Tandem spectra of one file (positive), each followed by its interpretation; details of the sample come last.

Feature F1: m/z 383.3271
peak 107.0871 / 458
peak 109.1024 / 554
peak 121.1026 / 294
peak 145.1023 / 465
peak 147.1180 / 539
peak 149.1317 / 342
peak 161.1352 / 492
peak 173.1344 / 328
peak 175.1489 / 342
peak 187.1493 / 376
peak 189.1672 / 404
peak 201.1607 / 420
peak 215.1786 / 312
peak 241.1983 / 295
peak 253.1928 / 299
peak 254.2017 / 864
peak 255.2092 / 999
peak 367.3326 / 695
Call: Fragments with one fitting formula: 147.1180 C11H15+, 145.1023 C11H13+, 121.1026 C9H13+, 109.1024 C8H13+. Tentative formulas, best first: C22H43N2O3+, score 0.22. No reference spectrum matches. RT 390 s.

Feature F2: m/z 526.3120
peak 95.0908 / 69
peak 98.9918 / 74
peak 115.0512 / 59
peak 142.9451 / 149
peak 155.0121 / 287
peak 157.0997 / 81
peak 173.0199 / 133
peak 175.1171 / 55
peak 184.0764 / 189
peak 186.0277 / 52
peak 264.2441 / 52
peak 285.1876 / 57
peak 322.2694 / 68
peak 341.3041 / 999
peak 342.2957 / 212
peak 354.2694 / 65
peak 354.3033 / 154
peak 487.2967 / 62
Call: Probably LPS 18:0, C24H48NO9P, as [M+H]+. RT 391 s.
Assigned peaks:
- 354.3033 = C21H40NO3+ (loss of C3H9O6P)
- 341.3041 = C21H41O3+ (loss of C3H8NO6P)
- 285.1876 = C19H25O2+
- 184.0764 = C12H10NO+

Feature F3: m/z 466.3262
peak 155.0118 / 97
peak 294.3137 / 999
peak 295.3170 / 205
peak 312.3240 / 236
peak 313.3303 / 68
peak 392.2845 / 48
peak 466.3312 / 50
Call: Composition C23H49NO6P+; not identified further. This scan alone may not settle the call. RT 392 s.

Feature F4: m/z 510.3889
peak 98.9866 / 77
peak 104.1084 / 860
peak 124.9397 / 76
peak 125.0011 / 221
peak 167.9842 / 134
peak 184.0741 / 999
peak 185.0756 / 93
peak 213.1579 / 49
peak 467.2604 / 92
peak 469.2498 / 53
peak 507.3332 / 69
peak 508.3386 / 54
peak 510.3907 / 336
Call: Probably LPC O-18:0, C26H56NO6P, as [M+H]+. RT 393 s.
Assigned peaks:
- 510.3907 = C26H57NO6P+ (precursor)
- 184.0741 = C5H15NO4P+
- 125.0011 = C2H6O4P+
- 104.1084 = C5H14NO+

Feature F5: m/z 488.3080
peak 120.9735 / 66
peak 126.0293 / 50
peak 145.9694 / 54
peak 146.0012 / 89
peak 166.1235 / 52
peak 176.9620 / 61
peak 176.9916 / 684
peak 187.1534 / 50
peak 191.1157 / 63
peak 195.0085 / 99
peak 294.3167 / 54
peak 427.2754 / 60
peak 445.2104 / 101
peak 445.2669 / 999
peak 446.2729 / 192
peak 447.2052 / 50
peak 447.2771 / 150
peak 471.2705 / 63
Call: Tentatively the lipid LPE O-18:1 (C23H48NO6P, [M+Na]+). RT 393 s.
Assigned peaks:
- 445.2669 = C21H43NaO6P+ (loss of C2H5N)
- 294.3167 = C20H40N+ (loss of C3H8NaO6P)
- 176.9916 = C3H7NaO5P+
- 166.1235 = C10H16NO+
- 146.0012 = C4H5NO3P+

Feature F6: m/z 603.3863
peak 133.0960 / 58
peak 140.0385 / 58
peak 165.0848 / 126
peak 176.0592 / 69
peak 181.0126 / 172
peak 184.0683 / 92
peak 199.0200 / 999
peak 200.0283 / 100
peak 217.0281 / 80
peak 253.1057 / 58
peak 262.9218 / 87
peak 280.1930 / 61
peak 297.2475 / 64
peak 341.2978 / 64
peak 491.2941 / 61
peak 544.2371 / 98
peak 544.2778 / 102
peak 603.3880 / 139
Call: Ion formula probably C33H56NaO8+. RT 404 s.

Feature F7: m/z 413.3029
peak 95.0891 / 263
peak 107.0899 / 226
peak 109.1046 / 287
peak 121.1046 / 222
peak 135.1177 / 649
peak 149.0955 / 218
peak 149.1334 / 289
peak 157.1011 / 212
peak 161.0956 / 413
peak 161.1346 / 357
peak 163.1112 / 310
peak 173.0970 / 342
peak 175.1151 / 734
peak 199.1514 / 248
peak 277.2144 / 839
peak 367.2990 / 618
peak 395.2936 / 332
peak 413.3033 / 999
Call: Composition C27H41O3+; not identified further. RT 420 s.

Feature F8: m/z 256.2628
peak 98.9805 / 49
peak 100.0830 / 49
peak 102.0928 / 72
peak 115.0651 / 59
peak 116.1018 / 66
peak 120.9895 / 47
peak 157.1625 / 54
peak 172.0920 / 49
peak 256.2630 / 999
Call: Ion formula probably C16H34NO+. RT 422 s.

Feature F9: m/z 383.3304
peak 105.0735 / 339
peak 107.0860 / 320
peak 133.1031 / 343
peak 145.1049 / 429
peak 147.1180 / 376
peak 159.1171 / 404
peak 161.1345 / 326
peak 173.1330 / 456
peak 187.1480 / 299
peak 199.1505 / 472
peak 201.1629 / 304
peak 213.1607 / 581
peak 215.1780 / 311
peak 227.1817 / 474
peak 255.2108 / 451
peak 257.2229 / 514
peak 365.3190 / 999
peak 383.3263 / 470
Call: Ion formula probably C27H43O+. This scan alone may not settle the call. RT 424 s.

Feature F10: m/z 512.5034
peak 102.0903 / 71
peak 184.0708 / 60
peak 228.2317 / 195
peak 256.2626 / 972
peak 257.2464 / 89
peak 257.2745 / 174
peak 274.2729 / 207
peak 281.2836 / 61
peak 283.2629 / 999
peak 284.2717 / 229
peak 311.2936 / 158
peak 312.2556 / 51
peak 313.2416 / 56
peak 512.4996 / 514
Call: Tentative formulas, best first: C32H66NO3+, score 0.88. If right, neutral C32H65NO3, [M+H]+. Under C32H66NO3+: main product ions: 311.2936 C20H39O2+, 283.2629 C18H35O2+, 281.2836 C19H37O+, 274.2729 C16H36NO2+, 257.2464 C16H33O2+, 256.2626 C16H34NO+, 228.2317 C14H30NO+. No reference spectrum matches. RT 458 s.

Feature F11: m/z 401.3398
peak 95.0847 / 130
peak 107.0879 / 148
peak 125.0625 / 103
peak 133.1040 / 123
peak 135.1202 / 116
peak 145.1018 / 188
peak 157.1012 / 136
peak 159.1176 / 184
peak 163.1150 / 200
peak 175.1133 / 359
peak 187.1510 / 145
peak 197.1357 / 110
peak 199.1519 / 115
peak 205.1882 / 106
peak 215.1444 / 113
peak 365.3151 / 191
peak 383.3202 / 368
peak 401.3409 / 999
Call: Composition C27H45O2+; not identified further. RT 481 s.

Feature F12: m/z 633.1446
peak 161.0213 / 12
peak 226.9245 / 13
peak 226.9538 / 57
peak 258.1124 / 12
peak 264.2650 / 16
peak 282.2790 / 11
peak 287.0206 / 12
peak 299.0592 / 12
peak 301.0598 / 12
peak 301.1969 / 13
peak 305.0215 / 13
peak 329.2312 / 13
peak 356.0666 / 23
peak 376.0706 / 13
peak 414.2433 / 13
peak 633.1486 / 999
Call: Likely siloxane background ion. This scan alone may not settle the call. RT 488 s.

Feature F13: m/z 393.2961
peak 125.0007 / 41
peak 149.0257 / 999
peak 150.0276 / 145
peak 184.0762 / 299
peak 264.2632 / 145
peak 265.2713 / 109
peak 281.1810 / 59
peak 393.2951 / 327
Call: Ion formula probably C22H42NaO4+. This scan alone may not settle the call. Much of the strong signal is not assigned to this ion. RT 491 s.

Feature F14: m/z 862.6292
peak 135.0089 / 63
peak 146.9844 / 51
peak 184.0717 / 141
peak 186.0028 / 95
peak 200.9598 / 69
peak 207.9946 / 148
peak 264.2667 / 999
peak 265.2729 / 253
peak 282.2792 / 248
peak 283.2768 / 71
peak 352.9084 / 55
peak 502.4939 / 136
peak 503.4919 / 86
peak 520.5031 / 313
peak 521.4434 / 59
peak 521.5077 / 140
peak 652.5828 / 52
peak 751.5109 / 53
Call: Ion formula probably C46H88NO13+. RT 501 s.

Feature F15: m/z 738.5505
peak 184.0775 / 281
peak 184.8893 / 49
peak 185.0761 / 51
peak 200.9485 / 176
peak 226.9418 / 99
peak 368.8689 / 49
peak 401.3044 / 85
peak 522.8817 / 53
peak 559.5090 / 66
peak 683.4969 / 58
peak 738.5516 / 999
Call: Ion formula probably C40H77NNaO9+. Another ion of the same compound would help confirm this. RT 509 s.

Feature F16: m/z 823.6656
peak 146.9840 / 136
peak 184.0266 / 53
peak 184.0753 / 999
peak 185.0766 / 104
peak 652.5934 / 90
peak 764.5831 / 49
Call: Ion C48H92N2O6P+, likely [M+H]+ of C48H91N2O6P; structure open. Likely class: Sphingolipids. RT 511 s.
Assigned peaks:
- 184.0753 = C12H10NO+
- 146.9840 = C4H4O4P+

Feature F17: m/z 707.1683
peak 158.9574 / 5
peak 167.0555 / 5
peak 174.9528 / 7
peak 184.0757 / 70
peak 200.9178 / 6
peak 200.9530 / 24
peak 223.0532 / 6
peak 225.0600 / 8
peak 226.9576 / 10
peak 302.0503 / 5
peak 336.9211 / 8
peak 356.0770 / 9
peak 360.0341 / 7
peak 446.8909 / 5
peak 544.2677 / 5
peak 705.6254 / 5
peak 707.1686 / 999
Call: Likely siloxane background ion. This scan alone may not settle the call. RT 514 s.

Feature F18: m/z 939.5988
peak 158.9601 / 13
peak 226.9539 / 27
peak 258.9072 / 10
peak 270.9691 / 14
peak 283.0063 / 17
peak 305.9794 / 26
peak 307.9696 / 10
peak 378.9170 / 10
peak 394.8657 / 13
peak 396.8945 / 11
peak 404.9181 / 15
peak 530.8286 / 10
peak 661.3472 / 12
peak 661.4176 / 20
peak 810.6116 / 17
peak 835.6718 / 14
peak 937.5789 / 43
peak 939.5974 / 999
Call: Ion formula probably C49H89NaO13P+. This scan alone may not settle the call. RT 517 s.

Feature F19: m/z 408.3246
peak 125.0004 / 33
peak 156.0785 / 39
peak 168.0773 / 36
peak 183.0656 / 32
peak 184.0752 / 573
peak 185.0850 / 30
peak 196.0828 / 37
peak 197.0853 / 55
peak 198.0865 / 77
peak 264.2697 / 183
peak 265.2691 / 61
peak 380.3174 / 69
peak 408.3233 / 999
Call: Tentative formulas, best first: C21H47NO4P+, score 0.17. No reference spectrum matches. RT 528 s.

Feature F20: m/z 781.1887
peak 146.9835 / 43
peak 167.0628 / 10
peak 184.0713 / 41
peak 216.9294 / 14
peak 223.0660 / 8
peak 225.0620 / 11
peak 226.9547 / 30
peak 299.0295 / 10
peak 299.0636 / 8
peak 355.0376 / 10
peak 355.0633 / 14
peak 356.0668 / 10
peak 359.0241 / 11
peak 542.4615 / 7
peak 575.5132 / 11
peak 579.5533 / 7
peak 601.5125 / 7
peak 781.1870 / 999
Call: Likely siloxane background ion. This scan alone may not settle the call. RT 537 s.

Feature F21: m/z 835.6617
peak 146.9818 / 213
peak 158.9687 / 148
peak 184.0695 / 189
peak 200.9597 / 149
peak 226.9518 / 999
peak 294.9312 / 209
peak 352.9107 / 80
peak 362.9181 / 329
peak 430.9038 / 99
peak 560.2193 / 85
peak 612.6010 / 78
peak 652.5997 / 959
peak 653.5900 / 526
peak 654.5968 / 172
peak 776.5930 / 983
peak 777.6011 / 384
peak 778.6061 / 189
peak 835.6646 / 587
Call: Ion formula probably C47H93N2NaO6P+. RT 545 s.
Assigned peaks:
- 835.6646 = C47H93N2NaO6P+ (precursor)
- 776.5930 = C44H84NNaO6P+ (loss of C3H9N)
- 146.9818 = C2H5NaO4P+

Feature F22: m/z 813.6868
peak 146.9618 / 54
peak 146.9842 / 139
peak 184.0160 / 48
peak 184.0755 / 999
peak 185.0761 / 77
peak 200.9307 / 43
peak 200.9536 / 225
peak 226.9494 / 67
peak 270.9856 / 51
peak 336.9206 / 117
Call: Tentatively the lipid SM 42:2;O2 (C47H93N2O6P, [M+H]+). RT 550 s.
Assigned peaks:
- 184.0755 = C12H10NO+
- 184.0160 = C7H7NO3P+
- 146.9842 = C4H4O4P+

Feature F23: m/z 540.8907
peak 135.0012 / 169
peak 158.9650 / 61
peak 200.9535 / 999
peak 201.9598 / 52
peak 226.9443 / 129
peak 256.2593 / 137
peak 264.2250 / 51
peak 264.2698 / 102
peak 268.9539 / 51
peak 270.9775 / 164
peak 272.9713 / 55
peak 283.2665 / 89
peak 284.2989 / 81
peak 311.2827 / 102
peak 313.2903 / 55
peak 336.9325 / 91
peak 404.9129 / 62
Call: Likely inorganic or metal-containing ion. RT 560 s.

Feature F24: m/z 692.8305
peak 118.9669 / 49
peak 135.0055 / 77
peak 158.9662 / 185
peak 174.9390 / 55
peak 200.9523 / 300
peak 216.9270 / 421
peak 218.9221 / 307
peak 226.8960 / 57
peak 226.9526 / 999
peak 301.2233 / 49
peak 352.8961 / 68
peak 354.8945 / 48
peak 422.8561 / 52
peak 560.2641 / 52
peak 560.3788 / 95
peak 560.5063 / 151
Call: Likely inorganic or metal-containing ion. RT 562 s.

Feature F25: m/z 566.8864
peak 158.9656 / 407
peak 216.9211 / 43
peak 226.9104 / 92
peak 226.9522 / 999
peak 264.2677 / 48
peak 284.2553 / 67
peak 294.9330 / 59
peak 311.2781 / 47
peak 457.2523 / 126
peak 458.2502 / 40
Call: Reads as salt cluster ion (C8H8O16Na9+). RT 563 s.

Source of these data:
Source given for the study: animalia
Acquired on: maXis
Preparation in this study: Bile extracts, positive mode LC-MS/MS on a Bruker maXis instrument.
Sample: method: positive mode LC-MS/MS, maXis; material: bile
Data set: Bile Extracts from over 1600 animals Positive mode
